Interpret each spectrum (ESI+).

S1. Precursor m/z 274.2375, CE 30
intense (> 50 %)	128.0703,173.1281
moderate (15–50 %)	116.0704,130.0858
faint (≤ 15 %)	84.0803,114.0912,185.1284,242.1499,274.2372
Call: Tentative composition C15H32NO3+. This scan alone may not settle the call. The spectrum may be mixed. Retention 0.8 min.

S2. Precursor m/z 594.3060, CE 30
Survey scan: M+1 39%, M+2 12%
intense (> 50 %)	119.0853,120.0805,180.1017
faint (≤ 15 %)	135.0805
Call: Small ions: 135.0805 C9H11O+, 120.0805 C8H10N+, 119.0853 C9H11+. Often a marker: 120.0805 (phenylalanine immonium); isomers are possible. Retention 0.8 min.

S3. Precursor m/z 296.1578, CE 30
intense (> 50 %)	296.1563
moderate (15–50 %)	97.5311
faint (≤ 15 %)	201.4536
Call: Tentative composition C12H23N3NaO4+. Another ion of the same compound would help confirm this. The spectrum may be mixed. Retention 0.8 min.

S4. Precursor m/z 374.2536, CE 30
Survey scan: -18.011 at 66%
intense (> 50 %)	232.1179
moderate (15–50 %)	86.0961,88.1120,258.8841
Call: Tentative composition C19H36NO6+. This scan alone may not settle the call. Retention 0.8 min.
Peak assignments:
86.0961 C5H12N+
88.1120 C5H14N+
232.1179 C10H18NO5+
Possible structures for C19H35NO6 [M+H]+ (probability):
Dodecanedioylcarnitine, C[N+](C)(C)C(CCC(=O)[O-])OC(=O)CCCCCCCCCCC(=O)O: 0.11
none of these: 0.89

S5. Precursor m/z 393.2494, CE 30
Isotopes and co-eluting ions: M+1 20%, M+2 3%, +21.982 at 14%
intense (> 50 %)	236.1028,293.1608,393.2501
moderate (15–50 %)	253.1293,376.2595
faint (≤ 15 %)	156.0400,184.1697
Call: C20H33N4O4+; most likely C20H32N4O4 as [M+H]+. No structure assigned. Retention 0.8 min.
Peak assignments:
156.0400 C5H6N3O3+
184.1697 C11H22NO+
236.1028 C11H14N3O3+
253.1293 C11H17N4O3+
293.1608 C14H21N4O3+
393.2501 C20H33N4O4+ (precursor)

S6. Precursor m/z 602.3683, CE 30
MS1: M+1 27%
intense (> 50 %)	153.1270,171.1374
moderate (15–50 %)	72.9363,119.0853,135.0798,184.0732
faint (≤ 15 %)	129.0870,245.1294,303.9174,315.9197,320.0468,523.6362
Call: Small ions: 171.1374 C10H19O2+, 153.1270 C10H17O+, 135.0798 C9H11O+, 119.0853 C9H11+. Retention 0.8 min.

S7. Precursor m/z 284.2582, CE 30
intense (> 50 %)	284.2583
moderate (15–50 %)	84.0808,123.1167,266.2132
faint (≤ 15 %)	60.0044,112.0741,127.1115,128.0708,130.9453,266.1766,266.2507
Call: Composition C17H34NO2+; not identified further. This scan alone may not settle the call. The spectrum may be mixed. Retention 0.8 min.

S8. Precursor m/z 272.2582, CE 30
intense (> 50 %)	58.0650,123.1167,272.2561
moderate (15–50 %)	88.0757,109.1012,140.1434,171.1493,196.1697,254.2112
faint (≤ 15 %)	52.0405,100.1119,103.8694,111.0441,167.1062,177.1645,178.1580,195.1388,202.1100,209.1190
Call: C16H34NO2+; most likely C16H33NO2 as [M+H]+. No structure assigned. The spectrum may be mixed. Retention 0.8 min.
Peak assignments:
58.0650 C3H8N+
88.0757 C4H10NO+
100.1119 C6H14N+
109.1012 C8H13+
123.1167 C9H15+
140.1434 C9H18N+
177.1645 C13H21+ loss of C3H13NO2
272.2561 C16H34NO2+ (precursor)

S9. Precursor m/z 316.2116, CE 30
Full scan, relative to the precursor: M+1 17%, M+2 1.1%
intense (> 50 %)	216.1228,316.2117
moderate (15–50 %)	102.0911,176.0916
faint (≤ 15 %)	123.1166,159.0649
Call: [M+H]+ of C16H29NO5; best candidate, uncertain: COC(=O)CCC(=O)OCCN1C(C)(C)CC(O)CC1(C)C. Retention 0.8 min.
Peak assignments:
102.0911 C5H12NO+
123.1166 C9H15+
159.0649 C7H11O4+
176.0916 C7H14NO4+
216.1228 C10H18NO4+
316.2117 C16H30NO5+ (precursor)
Possible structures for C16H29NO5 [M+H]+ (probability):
COC(=O)CCC(=O)OCCN1C(C)(C)CC(O)CC1(C)C: 0.63
C=C(CC(=O)OC)OOCCN1C(C)(C)CC(O)CC1(C)C: 0.06
COC(=O)CCC(=O)OCCN1C(C)(C)CCC(O)C1(C)C: 0.03
none of these: 0.28

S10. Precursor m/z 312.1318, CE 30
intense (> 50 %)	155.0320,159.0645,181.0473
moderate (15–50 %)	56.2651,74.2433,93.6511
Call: Tentative composition C12H23KN3O4+. Another ion of the same compound would help confirm this. Retention 0.8 min.

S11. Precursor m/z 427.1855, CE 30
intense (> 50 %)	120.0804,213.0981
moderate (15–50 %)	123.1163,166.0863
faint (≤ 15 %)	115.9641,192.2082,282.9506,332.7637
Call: Small ions: 166.0863 C9H12NO2+, 123.1163 C9H15+, 120.0804 C8H10N+. Often a marker: 120.0804 (phenylalanine immonium); isomers are possible. Retention 0.8 min.

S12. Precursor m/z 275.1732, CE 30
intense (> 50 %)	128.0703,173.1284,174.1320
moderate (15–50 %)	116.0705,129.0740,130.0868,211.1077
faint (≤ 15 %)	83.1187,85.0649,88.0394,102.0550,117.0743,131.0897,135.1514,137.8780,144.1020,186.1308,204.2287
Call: Small ions: 173.1284 C8H17N2O2+, 144.1020 C7H14NO2+, 128.0703 C6H10NO2+, 116.0705 C5H10NO2+, 102.0550 C4H8NO2+, 88.0394 C3H6NO2+, 85.0649 C5H9O+. The spectrum may be mixed. Retention 0.8 min.

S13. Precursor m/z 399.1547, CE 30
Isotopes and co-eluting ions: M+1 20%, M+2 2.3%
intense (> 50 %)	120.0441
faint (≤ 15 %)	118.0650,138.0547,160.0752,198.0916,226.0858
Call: [M+H]+ of C21H22N2O6; best candidate, uncertain: Nc1ccccc1C(=O)OCC1OC(n2ccc3ccccc32)C(O)C(O)C1O. Retention 0.8 min.
Peak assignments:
118.0650 C8H8N+
120.0441 C7H6NO+
138.0547 C7H8NO2+
160.0752 C10H10NO+
198.0916 C13H12NO+
226.0858 C14H12NO2+
Possible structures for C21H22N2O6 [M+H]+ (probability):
Nc1ccccc1C(=O)OCC1OC(n2ccc3ccccc32)C(O)C(O)C1O: 0.66
none of these: 0.34

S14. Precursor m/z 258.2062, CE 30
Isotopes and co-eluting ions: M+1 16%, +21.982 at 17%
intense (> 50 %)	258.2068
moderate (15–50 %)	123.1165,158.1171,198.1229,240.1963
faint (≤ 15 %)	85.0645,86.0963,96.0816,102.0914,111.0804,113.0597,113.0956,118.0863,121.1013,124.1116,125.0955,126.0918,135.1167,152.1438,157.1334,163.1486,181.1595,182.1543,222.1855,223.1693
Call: C14H28NO3+; most likely C14H27NO3 as [M+H]+. No structure assigned. Retention 0.8 min.
Peak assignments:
85.0645 C5H9O+
86.0963 C5H12N+
96.0816 C6H10N+
102.0914 C5H12NO+
111.0804 C7H11O+
113.0597 C6H9O2+
113.0956 C7H13O+
118.0863 C5H12NO2+
121.1013 C9H13+
123.1165 C9H15+
124.1116 C8H14N+
125.0955 C8H13O+
126.0918 C7H12NO+
135.1167 C10H15+
152.1438 C10H18N+
158.1171 C8H16NO2+
163.1486 C12H19+ loss of C2H9NO3
182.1543 C11H20NO+ loss of C3H8O2
222.1855 C14H24NO+ loss of 2 H2O
223.1693 C14H23O2+ loss of H2O + NH3
240.1963 C14H26NO2+ loss of H2O
258.2068 C14H28NO3+ (precursor)

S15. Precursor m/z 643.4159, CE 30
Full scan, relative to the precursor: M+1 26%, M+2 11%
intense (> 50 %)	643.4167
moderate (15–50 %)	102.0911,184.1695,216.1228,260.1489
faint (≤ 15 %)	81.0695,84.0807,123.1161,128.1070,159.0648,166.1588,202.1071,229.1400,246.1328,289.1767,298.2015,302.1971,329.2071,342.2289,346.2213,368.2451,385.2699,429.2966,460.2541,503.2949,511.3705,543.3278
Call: Small ions: 166.1588 C11H20N+, 159.0648 C7H11O4+, 128.1070 C7H14NO+, 102.0911 C5H12NO+, 84.0807 C5H10N+. Retention 0.8 min.

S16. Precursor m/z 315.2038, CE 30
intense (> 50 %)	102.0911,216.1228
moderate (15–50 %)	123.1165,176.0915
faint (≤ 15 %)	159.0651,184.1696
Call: Small ions: 123.1165 C9H15+, 102.0911 C5H12NO+. The spectrum may be mixed. Retention 0.8 min.

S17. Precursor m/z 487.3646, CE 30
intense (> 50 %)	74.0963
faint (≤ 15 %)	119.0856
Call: Tentative composition C26H49N2O6+. What was isolated is the M+2 isotope of that ion. Retention 0.8 min.

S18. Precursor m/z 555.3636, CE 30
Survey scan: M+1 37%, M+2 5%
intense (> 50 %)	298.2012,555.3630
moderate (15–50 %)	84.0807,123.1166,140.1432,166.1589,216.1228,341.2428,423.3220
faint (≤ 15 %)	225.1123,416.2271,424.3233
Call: C29H51N2O8+; most likely C29H50N2O8 as [M+H]+. No structure assigned. This scan alone may not settle the call. Retention 0.8 min.
Peak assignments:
84.0807 C5H10N+
123.1166 C9H15+
140.1432 C9H18N+
166.1589 C11H20N+
216.1228 C10H18NO4+
225.1123 C12H17O4+
298.2012 C16H28NO4+
341.2428 C18H33N2O4+
416.2271 C20H34NO8+
423.3220 C24H43N2O4+
555.3630 C29H51N2O8+ (precursor)

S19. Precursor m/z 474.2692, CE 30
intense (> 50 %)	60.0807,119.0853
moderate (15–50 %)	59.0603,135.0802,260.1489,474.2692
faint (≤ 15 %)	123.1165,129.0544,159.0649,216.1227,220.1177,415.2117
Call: Candidate ion formulas, none certain: C23H40NO9+, score 0.73. If C23H40NO9+: main product ions: 260.1489 C12H22NO5+, 220.1177 C9H18NO5+, 216.1227 C10H18NO4+, 159.0649 C7H11O4+, 135.0802 C9H11O+, 129.0544 C6H9O3+, 123.1165 C9H15+, 119.0853 C9H11+. The spectrum may be mixed. Retention 0.8 min.

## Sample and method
Species: Caenorhabditis elegans
Mass spectrometer: Thermo Orbitrap ID-X Tribrid
Run details: method: positive mode lipidomics, C18; time: day 1 adult; material: whole worms (day 1 adults); medium: NGM plates with OP50, 51 mM NaCl; genotype: osm-8(dr170) ptr-23(dr180) double mutant; sample source: C.Elegans tissue
Study: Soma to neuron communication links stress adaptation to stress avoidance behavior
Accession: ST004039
